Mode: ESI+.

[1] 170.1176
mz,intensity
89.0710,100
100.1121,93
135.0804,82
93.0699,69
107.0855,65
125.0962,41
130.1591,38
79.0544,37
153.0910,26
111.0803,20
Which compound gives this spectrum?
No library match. Formula: undetermined. By mass alone: 125.0962 C8H13O+, 107.0855 C8H11+, 100.1121 C6H14N+, 93.0699 C7H9+, 79.0544 C6H7+. Observed at 644 s.

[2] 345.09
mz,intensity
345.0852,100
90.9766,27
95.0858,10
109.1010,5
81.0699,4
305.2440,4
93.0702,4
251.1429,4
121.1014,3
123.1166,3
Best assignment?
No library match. Formula: undetermined. By mass alone: 123.1166 C9H15+, 121.1014 C9H13+, 109.1010 C8H13+, 95.0858 C7H11+, 93.0702 C7H9+, 81.0699 C6H9+. Observed at 645 s.

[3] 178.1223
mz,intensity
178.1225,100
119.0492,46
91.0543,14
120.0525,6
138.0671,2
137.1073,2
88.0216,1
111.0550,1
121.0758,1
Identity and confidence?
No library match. Formula: undetermined. By mass alone: 91.0543 C7H7+. Observed at 645 s.

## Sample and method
Source given for the study: environmental samples
MS platform: Q Exactive
Preparation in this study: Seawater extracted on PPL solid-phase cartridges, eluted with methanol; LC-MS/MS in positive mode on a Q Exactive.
This injection: extract: PPL solid-phase extraction; method: positive mode; material: seawater dissolved organic matter
Dataset: Marine DOM Hawaii K-Bay Survey
Tags: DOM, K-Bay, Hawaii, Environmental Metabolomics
